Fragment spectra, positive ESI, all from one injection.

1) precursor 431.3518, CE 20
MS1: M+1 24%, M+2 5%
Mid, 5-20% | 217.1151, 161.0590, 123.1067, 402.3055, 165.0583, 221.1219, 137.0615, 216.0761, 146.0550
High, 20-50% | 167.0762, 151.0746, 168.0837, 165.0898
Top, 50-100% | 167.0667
Tentative composition C28H47O3+. Much of the strong signal is not assigned to this ion. Retention 9.3 min.

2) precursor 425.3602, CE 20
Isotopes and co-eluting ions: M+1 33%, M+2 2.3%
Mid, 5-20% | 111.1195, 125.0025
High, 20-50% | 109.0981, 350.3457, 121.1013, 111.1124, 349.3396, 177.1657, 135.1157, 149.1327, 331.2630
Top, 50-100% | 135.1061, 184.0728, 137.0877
Fragments with one fitting formula: 149.1327 C11H17+, 121.1013 C9H13+. No confident formula. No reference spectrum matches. Retention 3.4 min.

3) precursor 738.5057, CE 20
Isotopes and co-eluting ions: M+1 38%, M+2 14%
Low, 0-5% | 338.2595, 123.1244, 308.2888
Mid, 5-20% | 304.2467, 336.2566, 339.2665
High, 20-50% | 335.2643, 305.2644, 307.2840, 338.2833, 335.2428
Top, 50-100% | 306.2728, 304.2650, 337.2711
Ion formula C41H73NO8P+; adduct and structure open. Retention 3.3 min.

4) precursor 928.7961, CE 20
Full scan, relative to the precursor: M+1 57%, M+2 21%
Mid, 5-20% | 486.3862 [C35H50O+•], 137.1362, 467.3773 [C31H49NO2+•], 323.3352, 175.1506, 259.2465, 191.1806 [C14H23+], 149.1336 [C11H17+], 179.1789 [C13H23+], 127.0362
High, 20-50% | 485.3913, 485.3729
Top, 50-100% | 409.3810 [C30H49+], 410.3792 [C29H48N+]
Tentative composition C58H106NO7+. Retention 7.5 min.

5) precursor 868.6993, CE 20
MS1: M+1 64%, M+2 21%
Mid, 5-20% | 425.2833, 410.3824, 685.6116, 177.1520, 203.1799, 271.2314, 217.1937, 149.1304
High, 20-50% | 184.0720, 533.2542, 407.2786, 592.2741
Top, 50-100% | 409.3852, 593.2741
No confident formula. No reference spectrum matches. Retention 5.9 min.

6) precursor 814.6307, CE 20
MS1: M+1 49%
Low, 0-5% | 109.1007
Mid, 5-20% | 688.6484, 184.0677, 675.6177, 245.2087, 315.2978, 688.6198, 137.1322 [C10H17+], 337.2732 [C21H37O3+]
High, 20-50% | 687.6143, 673.5875 [C40H82O5P+], 687.6462
Top, 50-100% | 673.6143 [C44H81O4+], 674.6131
Tentative composition C46H89NO8P+. A better scan would help confirm this. Retention 5.8 min.

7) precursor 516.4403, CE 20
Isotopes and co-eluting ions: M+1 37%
Low, 0-5% | 121.0469, 498.4317, 111.1281, 121.0382
Mid, 5-20% | 138.0557 [C7H8NO2+]
Top, 50-100% | 120.0454 [C7H6NO+]
[M+H]+ of C33H57NO3; probably N-hexacosanoylanthranilic acid, CCCCCCCCCCCCCCCCCCCCCCCCCC(=O)Nc1ccccc1C(=O)O or a near isomer. Retention 4.9 min.
Structure candidates for C33H57NO3 [M+H]+, most likely first: N-hexacosanoylanthranilic acid, CCCCCCCCCCCCCCCCCCCCCCCCCC(=O)Nc1ccccc1C(=O)O, p=79%; none of these, p=21%

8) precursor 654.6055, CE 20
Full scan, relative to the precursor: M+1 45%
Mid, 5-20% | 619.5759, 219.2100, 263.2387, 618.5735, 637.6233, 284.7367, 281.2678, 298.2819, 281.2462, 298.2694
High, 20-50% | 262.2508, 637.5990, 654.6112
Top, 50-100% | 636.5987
Ion formula C40H80NO5+; adduct and structure open. A better scan would help confirm this. Retention 5.2 min.

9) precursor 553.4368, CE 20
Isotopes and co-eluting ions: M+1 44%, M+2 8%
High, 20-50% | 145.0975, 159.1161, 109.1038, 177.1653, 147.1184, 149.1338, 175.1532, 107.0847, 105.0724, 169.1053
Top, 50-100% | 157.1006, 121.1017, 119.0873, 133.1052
Tentative composition C40H57O+. A better scan would help confirm this. Much of the strong signal is not assigned to this ion. Retention 6.5 min.

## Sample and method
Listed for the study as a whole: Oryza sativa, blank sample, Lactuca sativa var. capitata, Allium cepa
Mass spectrometer: Waters Xevo G2 Q-Tof
Sample: tissue: leaf, stem; organism: Cichorium intybus; cultivar: Trevino; growth med: soil (promix and vermiculite)
Data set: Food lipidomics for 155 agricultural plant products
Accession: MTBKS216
